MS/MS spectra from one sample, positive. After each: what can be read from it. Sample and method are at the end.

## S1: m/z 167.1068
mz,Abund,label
56.9650,4,
67.0544,4,C5H7+
79.0543,25,C6H7+ (loss of C4H8O2)
81.0699,9,C6H9+ (loss of C4H6O2)
84.9597,100,
85.0285,5,C4H5O2+ (loss of C6H10)
93.0699,22,C7H9+ (loss of C3H6O2)
95.0856,4,C7H11+ (loss of C3H4O2)
97.0648,10,C6H9O+ (loss of C4H6O)
102.9703,29,
105.0700,7,C8H9+ (loss of C2H6O2)
107.0492,4,C7H7O+ (loss of C3H8O)
107.0856,48,C8H11+ (loss of C2H4O2)
111.0441,10,C6H7O2+ (loss of C4H8)
120.0809,7,
120.9809,17,
121.0648,7,C8H9O+ (loss of C2H6O)
121.0760,6,
121.1012,39,C9H13+ (loss of CH2O2)
123.0805,6,C8H11O+ (loss of C2H4O)
125.0598,27,C7H9O2+ (loss of C3H6)
125.9863,4,
126.0549,4,
127.0392,4,
131.0855,5,C10H11+ (loss of 2 H2O)
132.0354,10,
139.0750,5,C8H11O2+ (loss of C2H4)
139.0866,9,
139.1116,4,
140.0704,3,
143.9969,12,
149.0597,5,
149.0960,29,C10H13O+ (loss of H2O)
149.1074,19,
150.0548,9,
167.1064,45,C10H15O2+ precursor
Best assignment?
Composition C10H15O2+; not identified further. Elutes at 2.5 min.

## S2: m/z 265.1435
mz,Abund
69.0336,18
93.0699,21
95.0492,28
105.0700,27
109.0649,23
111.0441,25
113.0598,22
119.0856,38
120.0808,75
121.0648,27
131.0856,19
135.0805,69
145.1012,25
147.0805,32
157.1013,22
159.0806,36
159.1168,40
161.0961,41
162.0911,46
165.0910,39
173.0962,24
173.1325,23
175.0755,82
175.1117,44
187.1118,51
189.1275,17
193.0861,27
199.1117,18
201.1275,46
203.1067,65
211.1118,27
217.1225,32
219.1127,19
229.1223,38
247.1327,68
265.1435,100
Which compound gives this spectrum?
Precursor loses H2O to 247.1327, 2 H2O to 229.1223, CH2O2 + H2O to 201.1275, C6H10O4 to 119.0856. Low-mass fragments fit 173.1325 C13H17+, 159.1168 C12H15+, 157.1013 C12H13+, 145.1012 C11H13+, 135.0805 C9H11O+, 131.0856 C10H11+, 121.0648 C8H9O+, 120.0808 C8H10N+, 119.0856 C9H11+, 113.0598 C6H9O2+, 111.0441 C6H7O2+, 109.0649 C7H9O+, 105.0700 C8H9+, 95.0492 C6H7O+, 93.0699 C7H9+, 69.0336 C4H5O+. Commonly read as 120.0808 (phenylalanine immonium), though other structures fit. Elutes at 2.5 min.

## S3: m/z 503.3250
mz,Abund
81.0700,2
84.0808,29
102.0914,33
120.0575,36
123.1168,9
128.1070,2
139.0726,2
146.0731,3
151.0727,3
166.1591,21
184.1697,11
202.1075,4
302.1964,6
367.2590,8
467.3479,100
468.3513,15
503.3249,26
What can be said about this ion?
Precursor loses HCl to 467.3479. Low-mass fragments fit 166.1591 C11H20N+, 123.1168 C9H15+, 102.0914 C5H12NO+, 84.0808 C5H10N+. Commonly read as 84.0808 (lysine or pipecolate immonium), though other structures fit. Elutes at 2.6 min.

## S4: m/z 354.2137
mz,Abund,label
70.0653,6,C4H8N+
72.0809,26,C4H10N+
97.0761,7,C5H9N2+
113.1073,4,
114.1027,16,C5H12N3+
131.1292,5,C5H15N4+
138.0914,4,C8H12NO+
139.0726,3,
152.1075,3,
155.1296,2,
169.1334,2,
179.1181,17,C10H15N2O+
181.0975,3,
194.1040,2,
197.1286,35,C10H17N2O2+
198.1317,2,
207.1497,2,
235.1441,9,C13H19N2O2+
251.1755,26,C14H23N2O2+
252.1708,62,C13H22N3O2+
253.1502,4,
253.1783,5,
268.2018,7,C14H26N3O2+ (loss of C2H2N2O2)
276.1700,3,
293.1973,22,C15H25N4O2+ (loss of CH3NO2)
294.2016,2,
310.2236,100,C15H28N5O2+ (loss of CO2)
311.2264,11,
327.1915,12,
354.2133,66,C16H28N5O4+ precursor
What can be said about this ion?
Tentative composition C16H28N5O4+. Elutes at 2.6 min.

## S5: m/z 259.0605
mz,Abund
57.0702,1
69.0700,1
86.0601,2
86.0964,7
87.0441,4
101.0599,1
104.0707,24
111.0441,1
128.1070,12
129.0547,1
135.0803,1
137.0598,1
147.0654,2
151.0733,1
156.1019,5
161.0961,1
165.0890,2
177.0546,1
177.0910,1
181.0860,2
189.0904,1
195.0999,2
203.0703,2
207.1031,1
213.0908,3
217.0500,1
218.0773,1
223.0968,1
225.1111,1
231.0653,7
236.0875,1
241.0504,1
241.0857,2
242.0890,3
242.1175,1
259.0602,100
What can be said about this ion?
Precursor loses CO to 231.0653. Low-mass fragments fit 111.0441 C6H7O2+, 104.0707 C4H10NO2+, 87.0441 C4H7O2+, 86.0601 C4H8NO+. Elutes at 2.6 min.

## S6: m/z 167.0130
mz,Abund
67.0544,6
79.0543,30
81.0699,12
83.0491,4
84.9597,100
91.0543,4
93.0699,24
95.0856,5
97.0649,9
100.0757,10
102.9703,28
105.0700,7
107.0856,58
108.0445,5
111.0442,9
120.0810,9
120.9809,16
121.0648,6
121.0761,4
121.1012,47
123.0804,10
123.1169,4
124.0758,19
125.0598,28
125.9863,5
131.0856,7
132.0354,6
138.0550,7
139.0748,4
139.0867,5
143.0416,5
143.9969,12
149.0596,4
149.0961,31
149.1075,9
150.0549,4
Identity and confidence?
Reads as calcium adduct ion (CaC5H7N2O2+). This scan alone may not settle the call. Elutes at 2.6 min.

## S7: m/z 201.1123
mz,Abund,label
67.0544,7,C5H7+
79.0543,29,C6H7+
80.0576,13,
81.0699,9,C6H9+
91.0542,4,C7H7+
93.0700,29,C7H9+
94.0733,17,
95.0856,9,C7H11+
97.0649,7,C6H9O+
109.1013,16,C8H13+ (loss of C2H4O4)
119.0856,18,C9H11+ (loss of CH6O4)
121.1013,47,C9H13+ (loss of CH4O4)
122.1046,100,
123.0441,6,C7H7O2+ (loss of C3H10O2)
123.0805,7,C8H11O+ (loss of C2H6O3)
123.1080,9,
132.0891,5,
137.0962,26,C9H13O+ (loss of CH2O2 + H2O)
139.1118,7,C9H15O+ (loss of CH2O3)
140.1152,10,
147.0805,16,C10H11O+ (loss of 3 H2O)
149.0358,6,
149.0962,4,
150.0995,17,
154.0945,7,
155.1069,20,C9H15O2+ (loss of CH2O2)
156.0477,11,
158.0413,11,
165.0911,67,C10H13O2+ (loss of 2 H2O)
166.0945,4,
168.1101,15,
182.0905,5,
182.1261,10,
183.1019,44,C10H15O3+ (loss of H2O)
186.1207,10,
201.1124,29,C10H17O4+ precursor
Identity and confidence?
Ion C10H17O4+, likely [M+H]+ of C10H16O4; structure open. Elutes at 2.7 min.

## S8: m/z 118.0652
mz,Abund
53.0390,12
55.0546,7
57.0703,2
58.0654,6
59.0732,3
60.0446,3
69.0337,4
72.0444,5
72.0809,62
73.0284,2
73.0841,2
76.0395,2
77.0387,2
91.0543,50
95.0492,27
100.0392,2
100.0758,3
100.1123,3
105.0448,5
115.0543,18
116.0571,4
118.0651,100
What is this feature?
Precursor loses HCN to 91.0543. Low-mass fragments fit 91.0543 C7H7+. Commonly read as 91.0543 (benzyl or tropylium), though other structures fit. Elutes at 2.7 min.

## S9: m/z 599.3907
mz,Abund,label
57.0702,1,
81.0699,5,C6H9+
84.0808,30,C5H10N+
85.0647,2,
99.0440,2,
102.0914,8,C5H12NO+
110.0965,2,
115.0389,4,C5H7O3+
123.1168,22,C9H15+
128.1069,2,
145.0494,2,
159.0652,11,C7H11O4+
162.0762,2,
166.1590,11,C11H20N+
184.1697,66,C11H22NO+
185.1732,3,
202.1075,10,C9H16NO4+
216.1231,73,C10H18NO4+
217.1266,4,
227.1390,5,C11H19N2O3+
242.1386,5,C12H20NO4+
245.1497,5,C11H21N2O4+
285.1809,11,C14H25N2O4+
298.2012,43,C16H28NO4+
299.2047,4,
302.1961,7,C15H28NO5+
324.2166,2,
385.2696,9,C20H37N2O5+
459.2694,3,
499.3016,11,C25H43N2O8+
599.3901,100,C31H55N2O9+ precursor
What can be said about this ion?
Tentative composition C31H55N2O9+. Elutes at 2.7 min.

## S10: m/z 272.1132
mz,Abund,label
94.0652,4,
114.0914,2,
123.1168,2,
128.0706,11,C6H10NO2+
138.0913,5,C8H12NO+
149.1073,7,
165.0547,8,C9H9O3+
166.0580,17,
167.0595,3,
184.0970,6,C9H14NO3+ (loss of C3H4O3)
224.1282,2,
226.1074,100,C11H16NO4+ (loss of CH2O2)
227.1108,8,
244.1181,77,C11H18NO5+ (loss of CO)
245.1216,5,
253.0974,3,
272.1130,50,C12H18NO6+ precursor
Annotation?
Tentative composition C12H18NO6+. This scan alone may not settle the call. Elutes at 2.8 min.

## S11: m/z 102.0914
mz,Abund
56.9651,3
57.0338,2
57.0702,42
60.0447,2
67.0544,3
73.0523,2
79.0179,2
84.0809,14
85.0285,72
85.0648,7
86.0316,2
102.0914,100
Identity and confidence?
Composition C5H12NO+; not identified further. Elutes at 2.8 min.

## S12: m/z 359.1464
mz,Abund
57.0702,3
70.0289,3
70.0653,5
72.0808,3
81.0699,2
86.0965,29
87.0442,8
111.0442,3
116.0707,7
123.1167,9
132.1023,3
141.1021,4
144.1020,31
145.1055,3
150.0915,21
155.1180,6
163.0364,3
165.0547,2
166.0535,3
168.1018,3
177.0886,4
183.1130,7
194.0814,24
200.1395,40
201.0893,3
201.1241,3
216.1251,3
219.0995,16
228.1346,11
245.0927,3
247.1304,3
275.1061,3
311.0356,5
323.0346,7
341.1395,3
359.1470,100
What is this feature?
Low-mass fragments fit 155.1180 C8H15N2O+, 150.0915 C9H12NO+, 144.1020 C7H14NO2+, 141.1021 C7H13N2O+, 132.1023 C6H14NO2+, 123.1167 C9H15+, 116.0707 C5H10NO2+, 111.0442 C6H7O2+, 87.0442 C4H7O2+, 86.0965 C5H12N+, 81.0699 C6H9+, 72.0808 C4H10N+, 70.0653 C4H8N+, 70.0289 C3H4NO+, 57.0702 C4H9+. Commonly read as 86.0965 (leucine or isoleucine immonium), though other structures fit. Elutes at 2.8 min.

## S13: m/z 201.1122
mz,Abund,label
67.0544,4,C5H7+
79.0543,17,C6H7+
81.0699,6,C6H9+
93.0699,20,C7H9+
95.0855,10,C7H11+
97.0649,6,C6H9O+
107.0856,5,C8H11+ (loss of C2H6O4)
108.0889,8,
109.1012,16,C8H13+ (loss of C2H4O4)
119.0856,19,C9H11+ (loss of CH6O4)
121.0648,5,C8H9O+ (loss of C2H8O3)
121.1012,14,C9H13+ (loss of CH4O4)
122.1046,5,
123.0441,5,C7H7O2+ (loss of C3H10O2)
123.0804,9,C8H11O+ (loss of C2H6O3)
136.0840,7,
137.0362,8,
137.0961,25,C9H13O+ (loss of CH2O2 + H2O)
139.1118,4,C9H15O+ (loss of CH2O3)
140.0423,5,
145.0497,4,C6H9O4+ (loss of C4H8)
147.0805,17,C10H11O+ (loss of 3 H2O)
148.0338,5,
154.0946,9,
155.1069,19,C9H15O2+ (loss of CH2O2)
157.0495,45,C7H9O4+ (loss of C3H8)
158.0530,100,
159.0544,22,
159.0917,8,
164.0789,7,
165.0911,71,C10H13O2+ (loss of 2 H2O)
166.0943,5,
182.0896,20,
183.1022,47,C10H15O3+ (loss of H2O)
184.0427,4,
201.1127,22,C10H17O4+ precursor
Identity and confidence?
Ion C10H17O4+, likely [M+H]+ of C10H16O4; structure open. Elutes at 2.9 min.

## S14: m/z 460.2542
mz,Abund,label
81.0699,9,C6H9+
84.0808,7,C5H10N+
99.0440,4,C5H7O2+
101.0233,3,
102.0913,8,C5H12NO+
115.0389,6,C5H7O3+
123.1168,28,C9H15+
145.0495,6,C6H9O4+
159.0651,21,C7H11O4+
176.0917,5,C7H14NO4+
189.0757,3,
216.1230,100,C10H18NO4+
217.1264,6,
242.1386,4,C12H20NO4+
246.1335,21,C11H20NO5+
460.2539,48,C22H38NO9+ precursor
Identity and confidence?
Tentative composition C22H38NO9+. Elutes at 2.9 min.

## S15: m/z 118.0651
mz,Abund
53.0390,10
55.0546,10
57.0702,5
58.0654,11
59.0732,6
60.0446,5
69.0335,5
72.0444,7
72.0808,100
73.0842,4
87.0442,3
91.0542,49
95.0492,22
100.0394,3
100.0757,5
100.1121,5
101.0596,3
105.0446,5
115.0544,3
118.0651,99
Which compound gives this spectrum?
Tentative composition C8H8N+. May be an in-source fragment. Elutes at 3.0 min.

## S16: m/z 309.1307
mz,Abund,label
70.0652,17,C4H8N+
72.0808,8,C4H10N+
81.0699,3,C6H9+
84.0445,2,C4H6NO+
86.0964,3,C5H12N+
100.0757,3,C5H10NO+
112.0869,8,C5H10N3+
116.1068,2,C6H14NO+
120.0806,2,C8H10N+
123.0441,3,C7H7O2+
123.1168,3,
136.0757,6,C8H10NO+
143.0943,3,
161.0596,2,
177.0543,2,
179.0696,3,
189.0904,2,C10H11N3O+•
193.0862,4,
196.0601,2,C9H10NO4+
197.1286,2,C10H17N2O2+
198.1125,4,
202.1074,3,
203.1041,2,C9H11N6+
210.1124,12,
217.0853,4,C11H11N3O2+•
235.0963,10,
247.1306,3,C11H15N6O+ (loss of CH2O3)
248.0970,3,
257.0809,2,
262.1095,2,
263.1305,3,
281.1494,2,
286.0865,11,
291.1252,6,
292.1179,3,
309.1315,100,C12H17N6O4+ precursor
Best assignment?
Tentative composition C12H17N6O4+. This spectrum alone may not be enough to confirm it. Elutes at 3.0 min.
Possible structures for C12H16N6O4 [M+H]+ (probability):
CNC(=O)C1OC(n2cnc3c(NC)ncnc32)C(O)C1O, p=0.14
not listed, p=0.86

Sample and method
Source: Alternaria
Mass spectrometer: Q Exactive
Preparation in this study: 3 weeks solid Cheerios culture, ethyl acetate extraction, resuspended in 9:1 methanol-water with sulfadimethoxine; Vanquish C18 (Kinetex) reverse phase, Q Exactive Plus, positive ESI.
Time: 3 weeks
Method: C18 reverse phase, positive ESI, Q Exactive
Material: fungal culture extract
Extract: ethyl acetate
Title: Chemical and Genetic Fungal Diversity
